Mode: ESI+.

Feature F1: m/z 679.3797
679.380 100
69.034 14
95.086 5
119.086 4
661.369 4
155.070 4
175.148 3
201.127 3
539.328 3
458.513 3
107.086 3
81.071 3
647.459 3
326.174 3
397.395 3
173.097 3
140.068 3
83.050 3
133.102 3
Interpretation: Losses from the precursor: H2O to 661.369. Fragments with one fitting formula: 133.102 C10H13+, 119.086 C9H11+, 107.086 C8H11+, 95.086 C7H11+, 83.050 C5H7O+, 81.071 C6H9+, 69.034 C4H5O+. Eluted at 3.6 min.

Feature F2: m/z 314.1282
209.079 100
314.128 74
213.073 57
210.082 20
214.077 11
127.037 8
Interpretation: Tentatively COC(=O)CC(C)OC(=O)CC(C)OC(=O)CC(C)O (C13H22O7, [M+Na]+). The selected precursor is its M+1 isotope peak. Eluted at 2.6 min.

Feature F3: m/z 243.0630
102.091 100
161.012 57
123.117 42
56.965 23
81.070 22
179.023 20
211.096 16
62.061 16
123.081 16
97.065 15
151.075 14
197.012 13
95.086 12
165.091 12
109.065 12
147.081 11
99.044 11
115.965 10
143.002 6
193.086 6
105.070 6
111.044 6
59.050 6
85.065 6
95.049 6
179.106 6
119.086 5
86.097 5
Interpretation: Fragments with one fitting formula: 123.081 C8H11O+, 119.086 C9H11+, 105.070 C8H9+, 97.065 C6H9O+, 86.097 C5H12N+, 85.065 C5H9O+, 81.070 C6H9+, 62.061 C2H8NO+, 59.050 C3H7O+. Eluted at 2.1 min.

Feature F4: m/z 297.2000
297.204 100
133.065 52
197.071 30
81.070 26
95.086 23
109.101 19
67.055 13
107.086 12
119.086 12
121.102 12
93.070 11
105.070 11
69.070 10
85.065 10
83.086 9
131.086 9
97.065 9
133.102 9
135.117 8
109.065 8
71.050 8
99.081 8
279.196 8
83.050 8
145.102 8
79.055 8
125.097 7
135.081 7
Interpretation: Fragments with one fitting formula: 135.117 C10H15+, 135.081 C9H11O+, 133.102 C10H13+, 125.097 C8H13O+, 121.102 C9H13+, 119.086 C9H11+, 109.101 C8H13+, 107.086 C8H11+, 105.070 C8H9+, 99.081 C6H11O+, 97.065 C6H9O+, 95.086 C7H11+, 93.070 C7H9+, 85.065 C5H9O+, 83.086 C6H11+, 83.050 C5H7O+, 81.070 C6H9+, 79.055 C6H7+, 71.050 C4H7O+, 69.070 C5H9+, 67.055 C5H7+. Eluted at 3.2 min.

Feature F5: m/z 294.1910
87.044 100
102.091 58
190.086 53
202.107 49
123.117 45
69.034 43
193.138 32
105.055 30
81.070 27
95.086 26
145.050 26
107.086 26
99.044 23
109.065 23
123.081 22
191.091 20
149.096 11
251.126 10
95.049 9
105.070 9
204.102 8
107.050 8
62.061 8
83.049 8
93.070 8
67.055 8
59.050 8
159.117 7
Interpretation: Tentative composition C13H28NO6+. Another ion of the same compound would help confirm this. Eluted at 2.1 min.
Assigned peaks: 159.117 C12H15+; 149.096 C10H13O+; 145.050 C6H9O4+; 123.117 C9H15+; 123.081 C8H11O+; 109.065 C7H9O+; 107.086 C8H11+; 107.050 C7H7O+; 105.070 C8H9+; 105.055 C4H9O3+; 102.091 C5H12NO+; 99.044 C5H7O2+; 95.086 C7H11+; 95.049 C6H7O+; 93.070 C7H9+; 87.044 C4H7O2+; 83.049 C5H7O+; 81.070 C6H9+; 69.034 C4H5O+; 67.055 C5H7+; 62.061 C2H8NO+; 59.050 C3H7O+

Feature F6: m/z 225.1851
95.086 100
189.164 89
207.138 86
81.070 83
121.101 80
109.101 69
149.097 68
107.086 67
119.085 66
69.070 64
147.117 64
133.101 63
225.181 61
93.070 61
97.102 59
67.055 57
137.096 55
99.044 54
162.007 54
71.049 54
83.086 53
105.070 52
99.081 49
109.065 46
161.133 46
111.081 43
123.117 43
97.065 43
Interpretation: Losses from the precursor: 2 H2O to 189.164. Fragments with one fitting formula: 123.117 C9H15+, 121.101 C9H13+, 111.081 C7H11O+, 109.101 C8H13+, 107.086 C8H11+, 99.081 C6H11O+, 97.102 C7H13+, 97.065 C6H9O+, 95.086 C7H11+, 93.070 C7H9+, 83.086 C6H11+, 81.070 C6H9+, 71.049 C4H7O+, 69.070 C5H9+, 67.055 C5H7+. Eluted at 2.7 min.

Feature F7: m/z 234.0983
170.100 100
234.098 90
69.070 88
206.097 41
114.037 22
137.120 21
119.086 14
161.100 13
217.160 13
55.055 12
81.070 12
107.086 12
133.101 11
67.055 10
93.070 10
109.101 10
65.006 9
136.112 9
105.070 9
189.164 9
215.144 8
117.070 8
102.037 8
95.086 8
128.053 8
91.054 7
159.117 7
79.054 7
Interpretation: Likely 1-isothiocyanato-8-methanesulfinyloctane, C[S+]([O-])CCCCCCCCN=C=S (C10H19NOS2, [M+H]+). Eluted at 3.3 min.
Chance of each structure for C10H19NOS2 [M+H]+: 1-isothiocyanato-8-methanesulfinyloctane, C[S+]([O-])CCCCCCCCN=C=S: 0.77; something else: 0.23
Assigned peaks: 234.098 precursor; 170.100 C9H16NS+ from *CCCCCCCCN=C=S; 161.100 C8H17OS+ from *CCCCCCC[S+](C)[O-]; 136.112 C9H14N+ (CH6OS2 lost); 133.101 C10H13+; 128.053 C6H10NS+ from *CCCCCN=C=S; 119.086 C9H11+; 117.070 C9H9+; 114.037 C5H8NS+ from *CCCCN=C=S; 109.101 C8H13+; 107.086 C8H11+; 105.070 C8H9+; 102.037 C4H8NS+ from *CCCN=C=S; 95.086 C7H11+; 93.070 C7H9+; 91.054 C7H7+; 81.070 C6H9+; 79.054 C6H7+; 69.070 C5H9+; 67.055 C5H7+; 65.006 CH5OS+; 55.055 C4H7+

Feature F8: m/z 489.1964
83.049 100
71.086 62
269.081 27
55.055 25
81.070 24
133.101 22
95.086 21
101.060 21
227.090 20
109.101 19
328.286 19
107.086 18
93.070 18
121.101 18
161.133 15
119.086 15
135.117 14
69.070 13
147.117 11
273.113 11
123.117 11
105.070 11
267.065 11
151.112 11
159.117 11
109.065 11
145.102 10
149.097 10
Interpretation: Tentative composition C22H33O12+. Eluted at 4.1 min.
Assigned peaks: 267.065 C16H11O4+; 161.133 C12H17+; 159.117 C12H15+; 151.112 C10H15O+; 149.097 C10H13O+; 147.117 C11H15+; 145.102 C11H13+; 135.117 C10H15+; 133.101 C10H13+; 123.117 C9H15+; 121.101 C9H13+; 119.086 C9H11+; 109.101 C8H13+; 109.065 C7H9O+; 107.086 C8H11+; 105.070 C8H9+; 101.060 C5H9O2+; 95.086 C7H11+; 93.070 C7H9+; 83.049 C5H7O+; 81.070 C6H9+; 71.086 C5H11+; 69.070 C5H9+; 55.055 C4H7+

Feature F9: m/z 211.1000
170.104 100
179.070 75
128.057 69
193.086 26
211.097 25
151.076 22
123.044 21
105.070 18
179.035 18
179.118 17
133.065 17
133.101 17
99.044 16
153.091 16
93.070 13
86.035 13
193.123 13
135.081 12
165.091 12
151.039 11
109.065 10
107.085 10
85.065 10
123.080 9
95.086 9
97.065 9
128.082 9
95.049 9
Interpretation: Fragments with one fitting formula: 133.101 C10H13+, 107.085 C8H11+, 105.070 C8H9+, 95.086 C7H11+, 93.070 C7H9+. Eluted at 2.0 min.

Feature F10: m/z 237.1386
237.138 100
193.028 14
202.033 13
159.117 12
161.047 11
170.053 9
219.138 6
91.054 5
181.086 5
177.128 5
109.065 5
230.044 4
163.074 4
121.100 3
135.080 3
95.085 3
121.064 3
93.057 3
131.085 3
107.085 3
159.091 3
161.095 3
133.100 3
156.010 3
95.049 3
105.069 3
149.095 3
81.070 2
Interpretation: Fragments with one fitting formula: 159.117 C12H15+, 159.091 C10H11N2+, 133.100 C10H13+, 131.085 C10H11+, 121.100 C9H13+, 107.085 C8H11+, 105.069 C8H9+, 95.085 C7H11+, 91.054 C7H7+, 81.070 C6H9+. Possible markers: 159.091 (tryptophan immonium), 91.054 (benzyl or tropylium). Eluted at 2.6 min.

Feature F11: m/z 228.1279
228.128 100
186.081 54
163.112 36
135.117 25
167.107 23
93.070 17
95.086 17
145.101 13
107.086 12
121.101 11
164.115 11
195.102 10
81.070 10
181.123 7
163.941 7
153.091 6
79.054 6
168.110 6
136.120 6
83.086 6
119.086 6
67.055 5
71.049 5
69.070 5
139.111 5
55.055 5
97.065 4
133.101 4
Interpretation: [M+H]+ of C9H17N5S: Ametryn, CCNc1nc(NC(C)C)nc(SC)n1. Eluted at 2.7 min.

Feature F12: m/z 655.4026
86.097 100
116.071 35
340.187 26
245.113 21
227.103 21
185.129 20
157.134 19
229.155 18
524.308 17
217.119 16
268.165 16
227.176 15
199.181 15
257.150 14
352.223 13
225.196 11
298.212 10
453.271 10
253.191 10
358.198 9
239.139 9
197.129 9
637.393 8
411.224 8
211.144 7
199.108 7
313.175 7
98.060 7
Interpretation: Fragments with one fitting formula: 116.071 C5H10NO2+, 86.097 C5H12N+. Possible markers: 86.097 (leucine or isoleucine immonium). Eluted at 3.1 min.

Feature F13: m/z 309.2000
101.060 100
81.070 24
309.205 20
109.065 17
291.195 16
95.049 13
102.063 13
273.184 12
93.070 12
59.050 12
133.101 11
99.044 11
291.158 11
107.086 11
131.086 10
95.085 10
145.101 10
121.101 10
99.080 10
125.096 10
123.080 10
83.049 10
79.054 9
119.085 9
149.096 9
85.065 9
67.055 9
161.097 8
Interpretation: Fragments with one fitting formula: 149.096 C10H13O+, 145.101 C11H13+, 133.101 C10H13+, 131.086 C10H11+, 121.101 C9H13+, 119.085 C9H11+, 107.086 C8H11+, 95.085 C7H11+, 93.070 C7H9+, 83.049 C5H7O+, 81.070 C6H9+, 79.054 C6H7+, 67.055 C5H7+, 59.050 C3H7O+. Eluted at 2.5 min.

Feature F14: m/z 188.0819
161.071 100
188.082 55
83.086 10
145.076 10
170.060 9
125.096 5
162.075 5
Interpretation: Losses from the precursor: HCN to 161.071. Fragments with one fitting formula: 145.076 C9H9N2+, 83.086 C6H11+. Candidate ion formulas, none certain: C10H10N3O+ (score 0.29, explains 46%). Eluted at 1.9 min.

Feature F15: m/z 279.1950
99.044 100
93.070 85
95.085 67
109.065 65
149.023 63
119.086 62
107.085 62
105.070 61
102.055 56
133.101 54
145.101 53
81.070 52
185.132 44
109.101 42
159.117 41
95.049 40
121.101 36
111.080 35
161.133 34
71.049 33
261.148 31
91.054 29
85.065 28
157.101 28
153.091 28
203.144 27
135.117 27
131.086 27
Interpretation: Likely formula C17H26O3 ([M+H]+, ion C17H27O3+). Eluted at 2.9 min.
Assigned peaks: 203.144 C14H19O+ (C3H8O2 lost); 185.132 C14H17+ (C3H10O3 lost); 161.133 C12H17+; 159.117 C12H15+; 153.091 C9H13O2+; 145.101 C11H13+; 135.117 C10H15+; 133.101 C10H13+; 131.086 C10H11+; 121.101 C9H13+; 119.086 C9H11+; 111.080 C7H11O+; 109.101 C8H13+; 109.065 C7H9O+; 107.085 C8H11+; 105.070 C8H9+; 99.044 C5H7O2+; 95.085 C7H11+; 95.049 C6H7O+; 93.070 C7H9+; 91.054 C7H7+; 85.065 C5H9O+; 81.070 C6H9+; 71.049 C4H7O+

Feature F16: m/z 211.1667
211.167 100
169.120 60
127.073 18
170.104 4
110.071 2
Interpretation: Likely formula C9H18N6 ([M+H]+, ion C9H19N6+). Eluted at 2.2 min.
Chance of each structure for C9H18N6 [M+H]+: 2-N,4-N-di(propan-2-yl)-1,3,5-triazine-2,4,6-triamine, CC(C)Nc1nc(N)nc(NC(C)C)n1: 0.13; CCNc1nc(NC)nc(NC(C)C)n1: 0.04; something else: 0.83
Assigned peaks: 211.167 precursor; 169.120 C6H13N6+ (C3H6 lost)

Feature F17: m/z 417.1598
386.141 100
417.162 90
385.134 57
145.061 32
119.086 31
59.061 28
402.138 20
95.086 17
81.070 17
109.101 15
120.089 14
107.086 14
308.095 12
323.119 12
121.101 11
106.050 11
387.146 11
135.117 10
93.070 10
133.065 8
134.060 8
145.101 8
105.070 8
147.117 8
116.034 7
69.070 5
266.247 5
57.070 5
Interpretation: Losses from the precursor: CH4O to 385.134. Fragments with one fitting formula: 147.117 C11H15+, 145.101 C11H13+, 135.117 C10H15+, 121.101 C9H13+, 119.086 C9H11+, 116.034 C4H6NO3+, 109.101 C8H13+, 107.086 C8H11+, 106.050 C3H8NO3+, 105.070 C8H9+, 95.086 C7H11+, 93.070 C7H9+, 81.070 C6H9+, 59.061 C2H7N2+. Eluted at 4.1 min.

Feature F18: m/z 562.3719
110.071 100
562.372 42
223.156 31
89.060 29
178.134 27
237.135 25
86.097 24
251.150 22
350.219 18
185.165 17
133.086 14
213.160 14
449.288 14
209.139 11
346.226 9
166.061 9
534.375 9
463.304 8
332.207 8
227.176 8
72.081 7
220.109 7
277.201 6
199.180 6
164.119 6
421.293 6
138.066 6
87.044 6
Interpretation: Likely formula C28H47N7O5 ([M+H]+, ion C28H48N7O5+). Likely class: Carboxylic acids and derivatives. Eluted at 2.8 min.
Assigned peaks: 562.372 precursor; 534.375 C27H48N7O4+ (CO lost); 463.304 C23H39N6O4+ (C5H9NO lost); 449.288 C22H37N6O4+; 421.293 C21H37N6O3+; 350.219 C17H28N5O3+; 332.207 C17H26N5O2+; 251.150 C12H19N4O2+; 237.135 C11H17N4O2+; 227.176 C12H23N2O2+; 223.156 C11H19N4O+; 220.109 C11H14N3O2+; 213.160 C11H21N2O2+; 199.180 C11H23N2O+; 185.165 C10H21N2O+; 178.134 C10H16N3+; 166.061 C7H8N3O2+; 164.119 C9H14N3+; 138.066 C6H8N3O+; 110.071 C5H8N3+; 87.044 C4H7O2+; 86.097 C5H12N+; 72.081 C4H10N+

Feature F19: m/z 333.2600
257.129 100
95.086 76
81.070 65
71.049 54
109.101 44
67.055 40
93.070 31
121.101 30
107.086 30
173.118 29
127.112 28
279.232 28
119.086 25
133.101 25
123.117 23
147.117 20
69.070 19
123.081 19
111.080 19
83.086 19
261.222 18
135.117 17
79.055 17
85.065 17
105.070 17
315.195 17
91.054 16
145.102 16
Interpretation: Fragments with one fitting formula: 147.117 C11H15+, 145.102 C11H13+, 135.117 C10H15+, 133.101 C10H13+, 123.117 C9H15+, 123.081 C8H11O+, 121.101 C9H13+, 119.086 C9H11+, 109.101 C8H13+, 107.086 C8H11+, 105.070 C8H9+, 95.086 C7H11+, 93.070 C7H9+, 91.054 C7H7+, 85.065 C5H9O+, 83.086 C6H11+, 81.070 C6H9+, 79.055 C6H7+, 71.049 C4H7O+, 69.070 C5H9+, 67.055 C5H7+. Possible markers: 91.054 (benzyl or tropylium). Eluted at 3.0 min.

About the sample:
Source given for the study: environmental samples
Mass spectrometer: Q Exactive
Preparation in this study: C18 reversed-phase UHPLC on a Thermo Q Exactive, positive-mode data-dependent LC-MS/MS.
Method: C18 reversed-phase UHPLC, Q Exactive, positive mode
Dataset: EMP 500 Metabolomics
MassIVE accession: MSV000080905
